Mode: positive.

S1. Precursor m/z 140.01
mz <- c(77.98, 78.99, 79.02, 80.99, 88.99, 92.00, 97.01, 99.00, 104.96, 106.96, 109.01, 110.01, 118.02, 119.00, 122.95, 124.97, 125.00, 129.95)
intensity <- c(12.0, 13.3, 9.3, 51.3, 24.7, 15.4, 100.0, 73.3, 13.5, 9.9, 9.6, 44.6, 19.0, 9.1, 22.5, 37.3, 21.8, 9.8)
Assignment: Best ion formula, uncertain: C2H7NO4P+. This scan alone may not settle the call. Elutes at 0.5 min.

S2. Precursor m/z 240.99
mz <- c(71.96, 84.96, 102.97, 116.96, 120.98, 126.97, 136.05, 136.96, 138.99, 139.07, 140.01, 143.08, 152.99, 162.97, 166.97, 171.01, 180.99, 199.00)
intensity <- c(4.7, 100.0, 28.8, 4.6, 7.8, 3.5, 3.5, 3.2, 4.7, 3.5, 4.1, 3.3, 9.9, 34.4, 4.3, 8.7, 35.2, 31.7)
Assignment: Likely inorganic or metal-containing ion. Elutes at 0.6 min.

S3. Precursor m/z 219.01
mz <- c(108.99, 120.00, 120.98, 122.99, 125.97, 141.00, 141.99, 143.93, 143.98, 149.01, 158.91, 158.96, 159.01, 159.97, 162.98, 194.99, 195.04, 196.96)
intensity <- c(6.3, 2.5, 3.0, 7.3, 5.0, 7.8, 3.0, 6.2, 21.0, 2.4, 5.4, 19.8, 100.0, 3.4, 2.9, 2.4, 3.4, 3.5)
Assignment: Likely inorganic or metal-containing ion. This scan alone may not settle the call. Elutes at 0.7 min.

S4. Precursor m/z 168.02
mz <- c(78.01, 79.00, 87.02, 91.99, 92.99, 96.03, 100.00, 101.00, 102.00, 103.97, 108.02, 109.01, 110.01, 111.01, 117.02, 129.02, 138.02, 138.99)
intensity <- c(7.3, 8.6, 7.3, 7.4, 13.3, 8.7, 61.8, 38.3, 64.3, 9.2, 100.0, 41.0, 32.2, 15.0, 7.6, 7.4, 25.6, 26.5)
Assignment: Reads as magnesium adduct ion (MgC5H8N2OS+). Elutes at 0.7 min.

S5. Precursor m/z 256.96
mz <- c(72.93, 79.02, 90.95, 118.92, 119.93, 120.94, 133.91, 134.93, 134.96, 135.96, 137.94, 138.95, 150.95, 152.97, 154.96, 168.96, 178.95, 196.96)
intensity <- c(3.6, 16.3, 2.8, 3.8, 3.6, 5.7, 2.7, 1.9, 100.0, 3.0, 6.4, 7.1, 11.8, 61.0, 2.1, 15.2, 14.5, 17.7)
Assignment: Likely inorganic or metal-containing ion. Elutes at 0.9 min.

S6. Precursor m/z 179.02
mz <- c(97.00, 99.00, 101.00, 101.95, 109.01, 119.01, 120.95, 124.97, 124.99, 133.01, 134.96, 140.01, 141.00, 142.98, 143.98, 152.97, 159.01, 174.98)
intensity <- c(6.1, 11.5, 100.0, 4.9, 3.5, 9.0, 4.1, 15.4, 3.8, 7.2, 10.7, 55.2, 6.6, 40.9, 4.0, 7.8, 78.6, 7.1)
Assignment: Likely inorganic or metal-containing ion. This scan alone may not settle the call. Elutes at 0.9 min.

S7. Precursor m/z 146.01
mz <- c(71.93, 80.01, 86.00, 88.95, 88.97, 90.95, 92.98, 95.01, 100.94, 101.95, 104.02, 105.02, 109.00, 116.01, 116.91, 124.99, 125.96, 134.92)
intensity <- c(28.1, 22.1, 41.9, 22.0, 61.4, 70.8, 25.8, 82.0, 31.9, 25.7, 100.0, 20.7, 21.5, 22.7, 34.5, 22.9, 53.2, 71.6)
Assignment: Likely inorganic or metal-containing ion. This scan alone may not settle the call. Elutes at 1.0 min.

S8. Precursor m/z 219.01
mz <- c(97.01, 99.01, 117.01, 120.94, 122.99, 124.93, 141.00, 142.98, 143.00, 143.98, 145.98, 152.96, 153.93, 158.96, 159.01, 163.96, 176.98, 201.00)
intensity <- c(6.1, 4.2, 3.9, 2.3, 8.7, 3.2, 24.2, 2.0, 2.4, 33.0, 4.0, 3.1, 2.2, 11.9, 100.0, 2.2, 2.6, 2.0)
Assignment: Likely inorganic or metal-containing ion. This scan alone may not settle the call. Elutes at 1.0 min.

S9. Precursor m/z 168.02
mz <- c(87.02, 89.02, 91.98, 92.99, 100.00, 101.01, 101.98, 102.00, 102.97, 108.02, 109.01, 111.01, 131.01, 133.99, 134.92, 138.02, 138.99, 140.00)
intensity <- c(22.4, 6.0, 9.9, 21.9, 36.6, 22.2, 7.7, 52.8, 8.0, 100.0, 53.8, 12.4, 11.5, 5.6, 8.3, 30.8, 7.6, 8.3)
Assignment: Reads as magnesium adduct ion (MgC5H8N2OS+). Elutes at 1.3 min.

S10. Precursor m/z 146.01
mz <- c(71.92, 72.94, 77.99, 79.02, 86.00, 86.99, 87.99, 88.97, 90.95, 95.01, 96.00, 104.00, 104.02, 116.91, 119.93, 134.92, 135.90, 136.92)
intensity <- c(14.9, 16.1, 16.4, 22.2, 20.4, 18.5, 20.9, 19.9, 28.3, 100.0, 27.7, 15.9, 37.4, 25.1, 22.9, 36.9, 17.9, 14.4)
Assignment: Likely inorganic or metal-containing ion. This scan alone may not settle the call. Elutes at 1.5 min.

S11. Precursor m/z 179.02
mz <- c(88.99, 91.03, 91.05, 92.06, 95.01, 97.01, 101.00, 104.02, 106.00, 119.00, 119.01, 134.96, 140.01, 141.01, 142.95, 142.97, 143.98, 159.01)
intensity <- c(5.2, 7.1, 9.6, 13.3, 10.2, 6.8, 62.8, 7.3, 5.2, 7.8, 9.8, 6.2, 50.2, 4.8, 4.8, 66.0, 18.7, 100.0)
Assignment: Best ion formula, uncertain: C4H12NaO2S2+. This scan alone may not settle the call. Elutes at 1.6 min.

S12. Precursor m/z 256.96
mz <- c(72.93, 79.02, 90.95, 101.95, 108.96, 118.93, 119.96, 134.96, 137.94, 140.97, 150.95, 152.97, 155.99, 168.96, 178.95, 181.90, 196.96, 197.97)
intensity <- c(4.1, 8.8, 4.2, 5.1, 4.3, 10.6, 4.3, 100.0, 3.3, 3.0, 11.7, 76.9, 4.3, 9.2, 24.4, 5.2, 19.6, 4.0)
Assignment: Likely inorganic or metal-containing ion. Elutes at 1.9 min.

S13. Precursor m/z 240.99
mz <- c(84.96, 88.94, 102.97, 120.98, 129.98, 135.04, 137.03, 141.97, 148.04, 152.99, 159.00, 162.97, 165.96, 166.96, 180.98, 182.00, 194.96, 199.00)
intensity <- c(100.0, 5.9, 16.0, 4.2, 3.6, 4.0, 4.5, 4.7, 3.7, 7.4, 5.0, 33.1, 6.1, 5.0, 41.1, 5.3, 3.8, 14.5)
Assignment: Likely inorganic or metal-containing ion. Elutes at 1.9 min.

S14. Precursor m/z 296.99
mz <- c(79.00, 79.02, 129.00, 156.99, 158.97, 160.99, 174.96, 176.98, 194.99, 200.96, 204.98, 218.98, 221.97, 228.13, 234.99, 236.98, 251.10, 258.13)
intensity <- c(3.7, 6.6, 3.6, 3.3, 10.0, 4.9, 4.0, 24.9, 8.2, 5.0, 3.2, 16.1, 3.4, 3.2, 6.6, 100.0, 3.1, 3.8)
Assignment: Likely inorganic or metal-containing ion. Elutes at 2.2 min.

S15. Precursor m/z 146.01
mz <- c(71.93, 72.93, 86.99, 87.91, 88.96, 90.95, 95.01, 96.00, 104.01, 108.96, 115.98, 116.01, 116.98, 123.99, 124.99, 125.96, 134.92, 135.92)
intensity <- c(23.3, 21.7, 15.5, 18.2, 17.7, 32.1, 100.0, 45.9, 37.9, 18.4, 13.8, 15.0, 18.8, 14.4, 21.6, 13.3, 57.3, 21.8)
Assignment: Likely inorganic or metal-containing ion. This scan alone may not settle the call. Elutes at 2.3 min.

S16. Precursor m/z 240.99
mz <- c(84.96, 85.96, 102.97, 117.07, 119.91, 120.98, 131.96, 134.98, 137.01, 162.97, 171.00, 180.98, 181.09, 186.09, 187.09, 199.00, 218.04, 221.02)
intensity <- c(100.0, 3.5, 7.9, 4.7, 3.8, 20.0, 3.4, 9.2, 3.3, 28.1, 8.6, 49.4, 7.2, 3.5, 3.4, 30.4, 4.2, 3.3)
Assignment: Likely inorganic or metal-containing ion. Elutes at 2.3 min.

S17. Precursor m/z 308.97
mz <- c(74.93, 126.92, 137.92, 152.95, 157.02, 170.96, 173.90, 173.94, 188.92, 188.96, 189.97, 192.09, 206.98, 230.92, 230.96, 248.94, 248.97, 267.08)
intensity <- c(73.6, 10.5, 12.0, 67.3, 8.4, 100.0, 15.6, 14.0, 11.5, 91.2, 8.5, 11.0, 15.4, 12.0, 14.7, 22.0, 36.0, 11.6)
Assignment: Likely inorganic or metal-containing ion. Elutes at 2.3 min.

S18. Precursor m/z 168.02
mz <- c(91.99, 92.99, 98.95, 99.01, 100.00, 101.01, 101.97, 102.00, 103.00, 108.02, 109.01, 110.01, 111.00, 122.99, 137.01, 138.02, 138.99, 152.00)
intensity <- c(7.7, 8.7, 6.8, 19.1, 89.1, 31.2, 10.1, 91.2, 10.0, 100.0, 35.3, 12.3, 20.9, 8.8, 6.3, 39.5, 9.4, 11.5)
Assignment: Reads as magnesium adduct ion (MgC5H8N2OS+). Elutes at 2.3 min.

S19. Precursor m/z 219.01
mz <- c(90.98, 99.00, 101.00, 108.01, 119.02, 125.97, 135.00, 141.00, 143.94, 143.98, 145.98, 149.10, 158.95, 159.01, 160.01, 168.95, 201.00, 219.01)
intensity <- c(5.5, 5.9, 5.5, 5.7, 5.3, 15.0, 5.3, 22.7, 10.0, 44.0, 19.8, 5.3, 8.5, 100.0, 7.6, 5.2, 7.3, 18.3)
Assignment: Likely inorganic or metal-containing ion. This scan alone may not settle the call. Elutes at 2.4 min.

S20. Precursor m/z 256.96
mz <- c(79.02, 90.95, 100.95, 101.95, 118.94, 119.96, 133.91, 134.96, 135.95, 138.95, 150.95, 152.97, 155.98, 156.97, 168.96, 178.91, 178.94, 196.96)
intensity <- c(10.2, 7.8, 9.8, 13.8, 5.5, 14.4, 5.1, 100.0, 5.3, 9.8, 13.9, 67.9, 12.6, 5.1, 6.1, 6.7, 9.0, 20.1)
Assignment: Likely inorganic or metal-containing ion. This scan alone may not settle the call. Elutes at 2.5 min.

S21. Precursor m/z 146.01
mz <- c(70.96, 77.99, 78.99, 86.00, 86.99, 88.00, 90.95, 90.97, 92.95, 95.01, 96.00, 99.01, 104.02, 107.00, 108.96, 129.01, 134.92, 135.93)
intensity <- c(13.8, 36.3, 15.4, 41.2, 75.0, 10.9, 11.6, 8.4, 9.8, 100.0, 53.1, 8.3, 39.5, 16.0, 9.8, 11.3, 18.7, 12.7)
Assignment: Likely inorganic or metal-containing ion. This scan alone may not settle the call. Elutes at 3.0 min.

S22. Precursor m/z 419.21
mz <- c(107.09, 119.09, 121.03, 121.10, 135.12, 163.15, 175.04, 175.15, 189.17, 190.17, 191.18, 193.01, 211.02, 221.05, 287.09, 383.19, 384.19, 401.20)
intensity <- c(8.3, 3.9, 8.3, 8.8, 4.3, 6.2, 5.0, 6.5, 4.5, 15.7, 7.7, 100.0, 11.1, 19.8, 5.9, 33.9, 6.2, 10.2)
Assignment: Likely formula C23H30O7 ([M+H]+, ion C23H31O7+). Elutes at 3.2 min.

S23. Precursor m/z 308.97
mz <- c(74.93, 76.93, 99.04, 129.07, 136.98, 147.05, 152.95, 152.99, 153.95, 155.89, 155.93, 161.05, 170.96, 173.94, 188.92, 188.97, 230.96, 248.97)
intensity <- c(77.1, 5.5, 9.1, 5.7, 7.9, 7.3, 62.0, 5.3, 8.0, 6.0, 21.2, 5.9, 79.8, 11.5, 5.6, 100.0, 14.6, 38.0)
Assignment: Likely inorganic or metal-containing ion. Elutes at 3.2 min.

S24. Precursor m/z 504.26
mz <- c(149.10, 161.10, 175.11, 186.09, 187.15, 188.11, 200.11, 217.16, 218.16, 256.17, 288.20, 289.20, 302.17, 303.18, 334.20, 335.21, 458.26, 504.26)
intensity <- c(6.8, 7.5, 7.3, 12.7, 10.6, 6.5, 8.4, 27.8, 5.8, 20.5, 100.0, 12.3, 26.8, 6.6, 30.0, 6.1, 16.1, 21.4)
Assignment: Best ion formula, uncertain: C27H38NO8+. Elutes at 3.4 min.

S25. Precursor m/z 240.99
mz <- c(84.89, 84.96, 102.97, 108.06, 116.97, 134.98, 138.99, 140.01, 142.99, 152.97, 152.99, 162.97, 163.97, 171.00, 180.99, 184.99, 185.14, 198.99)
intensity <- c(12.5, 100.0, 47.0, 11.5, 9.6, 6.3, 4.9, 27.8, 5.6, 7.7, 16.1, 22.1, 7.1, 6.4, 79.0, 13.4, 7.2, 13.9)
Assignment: Likely inorganic or metal-containing ion. This scan alone may not settle the call. Elutes at 3.5 min.

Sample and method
Acquired on: Maxis II HD Bruker q-TOF
This injection: run type: standard
Dataset: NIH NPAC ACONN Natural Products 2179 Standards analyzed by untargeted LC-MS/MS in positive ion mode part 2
